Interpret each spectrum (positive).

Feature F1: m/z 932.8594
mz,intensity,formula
577.523,21,
603.544,33,
605.535,42,C38H71NO4+•
631.601,41,C42H79O3+
633.553,100,
659.580,23,C42H77NO4+•
915.778,16,
Result: Composition C59H114NO6+; not identified further. Estimated probability 0.91. It comes off at 28.7 min.

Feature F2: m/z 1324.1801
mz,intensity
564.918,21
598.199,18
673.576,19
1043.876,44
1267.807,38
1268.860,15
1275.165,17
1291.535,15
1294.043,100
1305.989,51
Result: Best ion formula, uncertain: C90H156NaO4+. This ion alone may not settle the call. It comes off at 28.7 min.

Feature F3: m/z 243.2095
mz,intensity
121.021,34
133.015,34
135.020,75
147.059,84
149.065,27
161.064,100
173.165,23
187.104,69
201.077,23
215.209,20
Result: Composition C18H27+; not identified further. This scan alone may not settle the call. Much of the strong signal is not assigned to this ion. It comes off at 28.8 min.

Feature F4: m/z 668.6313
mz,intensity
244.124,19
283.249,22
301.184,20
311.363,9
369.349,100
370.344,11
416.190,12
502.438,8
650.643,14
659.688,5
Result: Composition C45H82NO2+; not identified further. It comes off at 28.8 min.

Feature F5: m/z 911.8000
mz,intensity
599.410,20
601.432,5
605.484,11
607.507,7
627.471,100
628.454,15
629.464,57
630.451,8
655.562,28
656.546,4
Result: Composition C57H108NaO6+; not identified further. This scan alone may not settle the call. It comes off at 28.8 min.

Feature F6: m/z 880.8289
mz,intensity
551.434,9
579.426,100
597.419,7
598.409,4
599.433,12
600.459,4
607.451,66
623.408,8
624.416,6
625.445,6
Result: Best ion formula, uncertain: C55H110NO6+. Much of the strong signal is not assigned to this ion. It comes off at 28.9 min.

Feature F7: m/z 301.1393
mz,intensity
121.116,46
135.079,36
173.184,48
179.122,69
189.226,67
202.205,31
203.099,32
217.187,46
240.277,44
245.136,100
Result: Best ion formula, uncertain: C16H22NaO4+. This scan alone may not settle the call. It comes off at 28.9 min.

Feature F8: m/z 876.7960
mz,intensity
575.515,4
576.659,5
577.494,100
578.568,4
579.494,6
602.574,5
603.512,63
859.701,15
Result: Composition C55H106NO6+; not identified further. This scan alone may not settle the call. Much of the strong signal is not assigned to this ion. It comes off at 28.9 min.

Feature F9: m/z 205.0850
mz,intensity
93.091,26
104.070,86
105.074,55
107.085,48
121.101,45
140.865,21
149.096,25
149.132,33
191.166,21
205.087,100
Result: By mass alone: 149.096 C10H13O+, 121.101 C9H13+, 107.085 C8H11+. Formula: undetermined. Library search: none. It comes off at 29.0 min.

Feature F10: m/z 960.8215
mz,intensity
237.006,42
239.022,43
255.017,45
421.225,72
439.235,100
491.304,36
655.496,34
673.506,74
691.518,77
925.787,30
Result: Losses from the precursor: H2O + NH3 to 925.787. Formula: undetermined. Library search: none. It comes off at 29.0 min.

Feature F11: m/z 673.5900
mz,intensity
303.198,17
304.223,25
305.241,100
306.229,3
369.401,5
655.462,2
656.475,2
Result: Best ion formula, uncertain: C45H78NaO2+. This scan alone may not settle the call. Much of the strong signal is not assigned to this ion. It comes off at 29.0 min.

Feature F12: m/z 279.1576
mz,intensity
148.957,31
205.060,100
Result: Composition C16H23O4+; not identified further. This scan alone may not settle the call. Much of the strong signal is not assigned to this ion. It comes off at 29.2 min.

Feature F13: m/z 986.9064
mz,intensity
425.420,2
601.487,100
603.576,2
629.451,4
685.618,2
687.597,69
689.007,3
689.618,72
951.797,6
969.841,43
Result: Best ion formula, uncertain: C63H120NO6+. Much of the strong signal is not assigned to this ion. It comes off at 29.3 min.

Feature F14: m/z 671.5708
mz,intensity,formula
95.085,5,C7H11+
97.101,5,C7H13+
109.101,5,C8H13+
135.117,4,C10H15+
147.117,6,C11H15+
161.132,7,C12H17+
175.148,4,
303.229,100,C18H32NaO2+
369.351,16,C27H45+
671.570,81,C45H76NaO2+ precursor
Result: A weak lead: CE 18:2, C45H76O2, [M+Na]+. Estimated probability 0.57. It comes off at 29.4 min.

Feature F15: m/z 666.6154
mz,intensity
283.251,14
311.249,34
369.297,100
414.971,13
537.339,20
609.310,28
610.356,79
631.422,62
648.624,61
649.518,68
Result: Best ion formula, uncertain: C45H80NO2+. This scan alone may not settle the call. Much of the strong signal is not assigned to this ion. It comes off at 29.5 min.

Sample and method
Species: Homo sapiens
Mass spectrometer: LTQ Velos ETD
Method: LC-MS/MS lipidomics, positive mode
Clinical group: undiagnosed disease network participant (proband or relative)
Material: blood plasma
Dataset: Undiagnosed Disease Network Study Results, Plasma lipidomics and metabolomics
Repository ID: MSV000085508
